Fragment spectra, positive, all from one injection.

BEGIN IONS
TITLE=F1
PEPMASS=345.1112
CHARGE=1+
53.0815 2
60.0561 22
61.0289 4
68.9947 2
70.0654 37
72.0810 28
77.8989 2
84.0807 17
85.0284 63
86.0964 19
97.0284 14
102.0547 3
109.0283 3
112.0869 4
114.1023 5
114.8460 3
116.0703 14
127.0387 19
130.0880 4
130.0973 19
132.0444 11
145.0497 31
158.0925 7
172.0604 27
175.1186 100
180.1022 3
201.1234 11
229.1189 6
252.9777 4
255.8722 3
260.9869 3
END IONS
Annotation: Fragments with one fitting formula: 172.0604 C7H10NO4+, 145.0497 C6H9O4+, 130.0973 C5H12N3O+, 127.0387 C6H7O3+, 116.0703 C5H10NO2+, 97.0284 C5H5O2+, 86.0964 C5H12N+, 85.0284 C4H5O2+, 84.0807 C5H10N+, 72.0810 C4H10N+, 70.0654 C4H8N+. Formula: undetermined. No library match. Retention 1.3 min.

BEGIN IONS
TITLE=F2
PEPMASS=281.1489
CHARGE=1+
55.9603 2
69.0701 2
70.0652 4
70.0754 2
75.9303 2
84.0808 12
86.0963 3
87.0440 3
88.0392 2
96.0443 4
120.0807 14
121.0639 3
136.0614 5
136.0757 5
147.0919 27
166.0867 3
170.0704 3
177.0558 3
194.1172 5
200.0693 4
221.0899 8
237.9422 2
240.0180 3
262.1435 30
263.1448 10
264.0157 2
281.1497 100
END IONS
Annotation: Ion formula C14H21N2O4+; adduct and structure open. A better scan would help confirm this. Retention 1.3 min.
Peaks:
- 69.0701 = C5H9+
- 70.0652 = C4H8N+
- 84.0808 = C5H10N+
- 86.0963 = C5H12N+
- 87.0440 = C4H7O2+
- 88.0392 = C3H6NO2+
- 96.0443 = C5H6NO+
- 120.0807 = C8H10N+
- 121.0639 = C8H9O+
- 136.0757 = C8H10NO+
- 147.0919 = C9H11N2+
- 166.0867 = C9H12NO2+
- 194.1172 = C11H16NO2+ (C3H5NO2 lost)
- 281.1497 = precursor

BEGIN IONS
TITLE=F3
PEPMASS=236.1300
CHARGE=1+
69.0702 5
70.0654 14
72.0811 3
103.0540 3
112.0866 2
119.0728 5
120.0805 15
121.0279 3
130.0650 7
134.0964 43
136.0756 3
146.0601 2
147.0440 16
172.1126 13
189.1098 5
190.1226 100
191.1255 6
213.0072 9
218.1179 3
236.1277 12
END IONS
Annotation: Fragments with one fitting formula: 172.1126 C12H14N+, 134.0964 C9H12N+, 70.0654 C4H8N+. Formula: undetermined. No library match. Retention 1.3 min.

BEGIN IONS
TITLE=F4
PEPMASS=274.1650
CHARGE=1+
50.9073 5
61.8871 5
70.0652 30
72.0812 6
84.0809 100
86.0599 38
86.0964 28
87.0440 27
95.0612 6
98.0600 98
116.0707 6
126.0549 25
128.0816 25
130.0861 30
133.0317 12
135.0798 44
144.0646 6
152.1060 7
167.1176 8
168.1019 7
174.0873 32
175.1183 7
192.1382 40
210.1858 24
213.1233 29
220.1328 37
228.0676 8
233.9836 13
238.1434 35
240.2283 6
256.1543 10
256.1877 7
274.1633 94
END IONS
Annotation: Ion C13H24NO5+, likely [M+H]+ of C13H23NO5; structure open. Likely class: Carboxylic acids and derivatives. A better scan would help confirm this. Retention 1.3 min.
Peaks:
- 70.0652 = C4H8N+
- 72.0812 = C4H10N+
- 84.0809 = C5H10N+
- 86.0599 = C4H8NO+
- 86.0964 = C5H12N+
- 87.0440 = C4H7O2+
- 98.0600 = C5H8NO+
- 116.0707 = C5H10NO2+
- 126.0549 = C6H8NO2+
- 130.0861 = C6H12NO2+
- 135.0798 = C9H11O+
- 144.0646 = C6H10NO3+
- 152.1060 = C9H14NO+
- 168.1019 = C9H14NO2+
- 192.1382 = C12H18NO+ (CH6O4 lost)
- 220.1328 = C13H18NO2+ (3 H2O lost)
- 238.1434 = C13H20NO3+ (2 H2O lost)
- 256.1543 = C13H22NO4+ (H2O lost)
- 274.1633 = precursor

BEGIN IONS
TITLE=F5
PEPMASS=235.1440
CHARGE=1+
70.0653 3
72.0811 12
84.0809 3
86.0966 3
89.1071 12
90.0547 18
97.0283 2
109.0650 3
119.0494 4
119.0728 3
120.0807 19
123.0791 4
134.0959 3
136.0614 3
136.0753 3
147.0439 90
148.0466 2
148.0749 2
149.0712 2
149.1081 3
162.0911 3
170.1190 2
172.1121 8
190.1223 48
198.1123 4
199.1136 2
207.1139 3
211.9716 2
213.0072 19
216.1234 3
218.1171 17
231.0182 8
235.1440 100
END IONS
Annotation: [M+H]+ of C13H18N2O2; a weak lead is Coumaroyl putrescin, NCCCCNC(=O)C=Cc1ccc(O)cc1 or something close to it. Likely class: Cinnamic acids and derivatives. Retention 1.3 min.
Peaks:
- 72.0811 = C4H10N+
- 89.1071 = C4H13N2+
- 90.0547 = C3H8NO2+
- 119.0494 = C8H7O+
- 120.0807 = C8H10N+
- 147.0439 = C9H7O2+ (C4H12N2 lost)
- 172.1121 = C12H14N+ (CH5NO2 lost)
- 190.1223 = C12H16NO+ (CH3NO lost)
- 218.1171 = C13H16NO2+ (NH3 lost)
- 235.1440 = precursor
Possible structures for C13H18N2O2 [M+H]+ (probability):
- Coumaroyl putrescin, NCCCCNC(=O)C=Cc1ccc(O)cc1 0.29
- other 0.71

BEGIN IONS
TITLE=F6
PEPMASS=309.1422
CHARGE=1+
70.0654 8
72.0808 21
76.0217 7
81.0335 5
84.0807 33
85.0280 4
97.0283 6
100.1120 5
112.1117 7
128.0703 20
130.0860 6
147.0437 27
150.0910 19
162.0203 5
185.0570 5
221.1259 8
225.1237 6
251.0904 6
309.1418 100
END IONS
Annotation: Best ion formula, uncertain: C13H22N2NaO5+. Another ion of the same compound would help confirm this. Retention 1.3 min.
Peaks:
- 70.0654 = C4H8N+
- 72.0808 = C4H10N+
- 81.0335 = C5H5O+
- 84.0807 = C5H10N+
- 85.0280 = C4H5O2+
- 97.0283 = C5H5O2+
- 100.1120 = C6H14N+
- 112.1117 = C7H14N+
- 128.0703 = C6H10NO2+
- 130.0860 = C6H12NO2+
- 147.0437 = C9H7O2+
- 150.0910 = C9H12NO+
- 221.1259 = C10H18N2NaO2+ (C3H4O3 lost)
- 225.1237 = C11H17N2O3+ (C2H5NaO2 lost)
- 309.1418 = precursor

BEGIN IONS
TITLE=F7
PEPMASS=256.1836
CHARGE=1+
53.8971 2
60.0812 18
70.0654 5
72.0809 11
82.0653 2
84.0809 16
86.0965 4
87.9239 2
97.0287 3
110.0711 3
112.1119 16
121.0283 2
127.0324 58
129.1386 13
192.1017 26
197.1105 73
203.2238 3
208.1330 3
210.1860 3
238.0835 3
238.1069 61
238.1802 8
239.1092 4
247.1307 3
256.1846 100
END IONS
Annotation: Mass differences fit C3H9N to 197.1105. Fragments with one fitting formula: 129.1386 C7H17N2+, 112.1119 C7H14N+, 86.0965 C5H12N+, 84.0809 C5H10N+, 72.0809 C4H10N+, 70.0654 C4H8N+, 60.0812 C3H10N+. Formula: undetermined. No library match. Retention 1.4 min.

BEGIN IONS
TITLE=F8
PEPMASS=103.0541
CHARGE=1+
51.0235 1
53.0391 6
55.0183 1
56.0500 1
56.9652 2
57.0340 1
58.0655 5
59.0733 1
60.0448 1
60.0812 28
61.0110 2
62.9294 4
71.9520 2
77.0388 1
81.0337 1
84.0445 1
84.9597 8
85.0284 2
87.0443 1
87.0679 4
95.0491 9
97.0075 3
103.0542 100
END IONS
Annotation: Ion formula C8H7+; adduct and structure open. Retention 1.4 min.

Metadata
Source given for the study: C57BL/6N
MS platform: Q Exactive
Study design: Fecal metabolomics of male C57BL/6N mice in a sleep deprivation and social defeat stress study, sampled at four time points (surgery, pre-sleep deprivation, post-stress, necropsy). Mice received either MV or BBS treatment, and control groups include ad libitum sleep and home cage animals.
Sample metadata: material: control food; extract: methanol-water (1:1); method: C18 reverse phase, positive mode, Q Exactive; latitude and longitude as deposited: 42.06 N, 87.67 W; time: surgery
Project: ONR Primary - Stool
